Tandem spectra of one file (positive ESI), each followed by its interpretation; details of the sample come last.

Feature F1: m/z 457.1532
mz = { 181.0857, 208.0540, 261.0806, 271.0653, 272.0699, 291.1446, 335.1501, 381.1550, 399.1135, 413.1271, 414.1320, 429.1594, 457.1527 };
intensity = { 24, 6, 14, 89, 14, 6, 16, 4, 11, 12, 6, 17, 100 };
annotation = ["C10H13O3+", "C9H10N3OS+", "C12H13N4OS+", "C13H11N4OS+", "", "C14H19N4O3+", "C19H19N4O2+", "C20H21N4O4+ (C2H4OS lost)", "", "C20H21N4O4S+ (C2H4O lost)", "", "C21H25N4O4S+ (CO lost)", "precursor"]
Result: Ion C22H25N4O5S+, likely [M+H]+ of C22H24N4O5S; structure open. It comes off at 343 s.

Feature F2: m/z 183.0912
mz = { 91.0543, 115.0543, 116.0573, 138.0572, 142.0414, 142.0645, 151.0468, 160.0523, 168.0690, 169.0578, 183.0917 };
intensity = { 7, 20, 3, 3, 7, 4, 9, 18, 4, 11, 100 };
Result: Harman, Cc1nccc2c1[nH]c1ccccc12; C12H10N2, [M+H]+. No standard was run. It comes off at 231 s.

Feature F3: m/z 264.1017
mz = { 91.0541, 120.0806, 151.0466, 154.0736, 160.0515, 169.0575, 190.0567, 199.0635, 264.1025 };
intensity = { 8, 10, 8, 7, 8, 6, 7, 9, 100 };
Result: Tentative composition C17H14NO2+. A better scan would help confirm this. It comes off at 262 s.

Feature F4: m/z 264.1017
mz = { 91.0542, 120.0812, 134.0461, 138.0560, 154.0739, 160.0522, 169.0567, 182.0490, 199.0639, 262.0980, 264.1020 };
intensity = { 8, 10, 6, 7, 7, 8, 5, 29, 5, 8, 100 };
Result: Low-mass fragments fit 134.0461 C5H4N5+, 120.0812 C8H10N+, 91.0542 C7H7+. Commonly read as 120.0812 (phenylalanine immonium), 91.0542 (benzyl or tropylium), though other structures fit. It comes off at 278 s.

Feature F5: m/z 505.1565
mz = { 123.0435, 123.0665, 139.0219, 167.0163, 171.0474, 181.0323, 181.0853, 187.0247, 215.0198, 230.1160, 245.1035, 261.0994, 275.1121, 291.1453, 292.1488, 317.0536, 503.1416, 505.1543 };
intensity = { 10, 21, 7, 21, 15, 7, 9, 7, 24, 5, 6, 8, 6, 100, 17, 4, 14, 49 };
annotation = ["C7H7O2+", "C5H7N4+", "C7H7OS+", "C8H7O2S+", "C8H11O2S+", "C9H9O2S+", "C10H13O3+", "", "", "", "", "", "", "", "", "", "", "precursor"]
Result: Tentative composition C23H29N4O5S2+. It comes off at 339 s.

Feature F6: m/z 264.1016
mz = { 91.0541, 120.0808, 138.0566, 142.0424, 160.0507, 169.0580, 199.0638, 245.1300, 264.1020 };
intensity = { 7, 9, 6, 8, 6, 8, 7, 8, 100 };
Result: Tentative composition C17H14NO2+. A better scan would help confirm this. It comes off at 263 s.

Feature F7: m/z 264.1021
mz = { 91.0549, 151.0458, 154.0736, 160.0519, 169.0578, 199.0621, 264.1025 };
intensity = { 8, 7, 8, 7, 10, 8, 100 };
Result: Tentative composition C17H14NO2+. A better scan would help confirm this. It comes off at 247 s.

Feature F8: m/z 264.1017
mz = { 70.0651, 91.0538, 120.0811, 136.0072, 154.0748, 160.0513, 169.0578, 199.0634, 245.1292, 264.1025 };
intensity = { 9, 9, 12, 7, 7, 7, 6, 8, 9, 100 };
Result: Tentative composition C17H14NO2+. A better scan would help confirm this. It comes off at 264 s.

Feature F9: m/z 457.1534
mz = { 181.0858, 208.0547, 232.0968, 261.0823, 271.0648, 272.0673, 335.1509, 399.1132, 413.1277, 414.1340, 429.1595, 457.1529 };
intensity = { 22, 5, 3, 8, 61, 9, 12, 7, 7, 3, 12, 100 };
annotation = ["C10H13O3+", "C9H10N3OS+", "C13H14NO3+", "C14H15NO2S+•", "C13H11N4OS+", "", "C19H19N4O2+", "", "C20H21N4O4S+ (C2H4O lost)", "", "C21H25N4O4S+ (CO lost)", "precursor"]
Result: Ion C22H25N4O5S+, likely [M+H]+ of C22H24N4O5S; structure open. It comes off at 344 s.

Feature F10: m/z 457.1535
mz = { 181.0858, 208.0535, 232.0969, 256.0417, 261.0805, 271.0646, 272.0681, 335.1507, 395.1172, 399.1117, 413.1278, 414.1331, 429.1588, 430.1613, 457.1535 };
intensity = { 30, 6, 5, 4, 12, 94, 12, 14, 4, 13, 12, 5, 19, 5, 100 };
annotation = ["C10H13O3+", "C9H10N3OS+", "C13H14NO3+", "C14H10NO2S+", "C12H13N4OS+", "C13H11N4OS+", "", "C19H19N4O2+", "C20H19N4O3S+ (C2H6O2 lost)", "C19H19N4O4S+ (C3H6O lost)", "C20H21N4O4S+ (C2H4O lost)", "", "C21H25N4O4S+ (CO lost)", "", "precursor"]
Result: Ion C22H25N4O5S+, likely [M+H]+ of C22H24N4O5S; structure open. It comes off at 350 s.

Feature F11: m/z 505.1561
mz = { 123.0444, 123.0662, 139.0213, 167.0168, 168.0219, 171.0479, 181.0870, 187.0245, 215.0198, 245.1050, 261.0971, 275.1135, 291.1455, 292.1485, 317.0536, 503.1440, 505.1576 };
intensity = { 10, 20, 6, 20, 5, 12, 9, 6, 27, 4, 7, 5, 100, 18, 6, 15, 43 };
annotation = ["C7H7O2+", "C5H7N4+", "C7H7OS+", "C8H7O2S+", "", "C8H11O2S+", "", "", "", "", "", "", "", "", "", "", "precursor"]
Result: Tentative composition C23H29N4O5S2+. It comes off at 337 s.

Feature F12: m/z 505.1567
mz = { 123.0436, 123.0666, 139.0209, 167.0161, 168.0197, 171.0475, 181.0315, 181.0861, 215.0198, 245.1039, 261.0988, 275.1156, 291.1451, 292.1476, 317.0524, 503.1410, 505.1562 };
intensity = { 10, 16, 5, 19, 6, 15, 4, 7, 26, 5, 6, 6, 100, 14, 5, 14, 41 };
annotation = ["C7H7O2+", "C5H7N4+", "C7H7OS+", "C8H7O2S+", "", "C8H11O2S+", "C9H9O2S+", "C10H13O3+", "", "C12H13N4O2+", "C12H13N4O3+", "", "", "", "", "", "precursor"]
Result: Tentative composition C23H29N4O5S2+. It comes off at 340 s.

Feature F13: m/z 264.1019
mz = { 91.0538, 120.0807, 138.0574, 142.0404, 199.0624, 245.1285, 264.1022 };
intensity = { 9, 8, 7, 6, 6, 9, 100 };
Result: Tentative composition C17H14NO2+. A better scan would help confirm this. It comes off at 248 s.

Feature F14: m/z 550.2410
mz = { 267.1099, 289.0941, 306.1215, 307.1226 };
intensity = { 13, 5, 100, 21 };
annotation = ["C14H16N2NaO2+", "", "C16H17N3NaO2+", ""]
Result: Ion C30H33N5NaO4+, likely [M+Na]+ of C30H33N5O4; structure open. Class: Carboxylic acids and derivatives. Another ion of the same compound would help confirm this. It comes off at 278 s.

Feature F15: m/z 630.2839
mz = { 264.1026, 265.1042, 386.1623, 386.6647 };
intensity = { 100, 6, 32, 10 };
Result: Formula candidates: C32H44N3O8S+, score 0.09. It comes off at 272 s.

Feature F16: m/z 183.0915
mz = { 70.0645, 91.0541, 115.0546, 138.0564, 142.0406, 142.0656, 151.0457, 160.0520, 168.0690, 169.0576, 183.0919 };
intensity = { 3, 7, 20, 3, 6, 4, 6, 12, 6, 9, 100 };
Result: Harman, Cc1nccc2c1[nH]c1ccccc12; C12H10N2, [M+H]+. No standard was run. It comes off at 228 s.

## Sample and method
Organism or sample type: Burkholderia
Acquired on: impact
This injection: strain: Burkholderia cenocepacia C5424; medium: LB; extract: ethyl acetate; time: 24 h
Project: Burkholderia trimethoprim LB
Keywords: Burkholderia, Trimethoprim
